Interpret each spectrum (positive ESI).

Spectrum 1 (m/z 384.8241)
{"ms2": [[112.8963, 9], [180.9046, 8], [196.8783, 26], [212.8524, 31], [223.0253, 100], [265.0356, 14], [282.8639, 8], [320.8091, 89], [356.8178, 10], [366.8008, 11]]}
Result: Reads as inorganic or metal-containing ion. Elutes at 1.4 min.

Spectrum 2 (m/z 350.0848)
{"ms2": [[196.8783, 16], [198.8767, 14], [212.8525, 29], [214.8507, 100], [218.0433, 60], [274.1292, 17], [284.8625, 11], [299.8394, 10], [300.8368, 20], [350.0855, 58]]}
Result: The ion is C11H21KNO9+. This ion alone may not settle the call. Much of the strong signal is not assigned to this ion. Elutes at 1.4 min.

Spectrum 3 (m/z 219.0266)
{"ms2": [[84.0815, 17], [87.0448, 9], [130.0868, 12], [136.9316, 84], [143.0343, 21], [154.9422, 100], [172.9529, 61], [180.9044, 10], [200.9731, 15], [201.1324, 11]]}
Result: Formula: undetermined. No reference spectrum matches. Elutes at 1.4 min.

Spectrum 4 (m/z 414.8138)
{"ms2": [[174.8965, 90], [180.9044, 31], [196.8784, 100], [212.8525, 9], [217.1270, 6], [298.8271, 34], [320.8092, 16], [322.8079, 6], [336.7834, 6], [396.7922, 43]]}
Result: Reads as inorganic or metal-containing ion. Elutes at 1.4 min.

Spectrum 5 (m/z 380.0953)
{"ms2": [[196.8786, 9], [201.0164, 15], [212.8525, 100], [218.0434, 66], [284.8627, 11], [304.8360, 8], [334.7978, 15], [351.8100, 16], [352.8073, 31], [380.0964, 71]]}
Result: Ion formula probably C12H23KNO10+. This ion alone may not settle the call. Much of the strong signal is not assigned to this ion. Elutes at 1.4 min.

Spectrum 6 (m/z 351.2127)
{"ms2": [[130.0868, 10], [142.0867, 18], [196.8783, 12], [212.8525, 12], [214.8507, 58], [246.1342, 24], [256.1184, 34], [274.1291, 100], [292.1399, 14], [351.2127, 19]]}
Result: Ion formula probably C18H32NaO5+. The call may need more than this one scan. Much of the strong signal is not assigned to this ion. Elutes at 1.4 min.

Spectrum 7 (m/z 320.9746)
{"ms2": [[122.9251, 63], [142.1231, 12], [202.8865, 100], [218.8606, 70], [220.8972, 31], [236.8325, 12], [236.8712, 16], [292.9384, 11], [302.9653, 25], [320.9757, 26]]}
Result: Reads as inorganic or metal-containing ion. Elutes at 1.4 min.

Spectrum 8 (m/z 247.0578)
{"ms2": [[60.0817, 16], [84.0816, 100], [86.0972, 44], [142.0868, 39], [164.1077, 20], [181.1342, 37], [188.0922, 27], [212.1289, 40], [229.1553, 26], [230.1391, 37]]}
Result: By mass alone: 142.0868 C7H12NO2+. Formula: undetermined. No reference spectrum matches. Elutes at 1.4 min.

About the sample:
Source given for the study: cereal vinegar sediment (food)
Mass spectrometer: Q Exactive HF-X
Preparation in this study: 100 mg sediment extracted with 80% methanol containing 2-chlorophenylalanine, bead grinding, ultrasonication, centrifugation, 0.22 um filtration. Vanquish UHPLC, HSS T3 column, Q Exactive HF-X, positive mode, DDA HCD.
Material: cereal vinegar sediment
Method: positive mode, HSS T3, Q Exactive HF-X
Extract: 80% methanol
Project: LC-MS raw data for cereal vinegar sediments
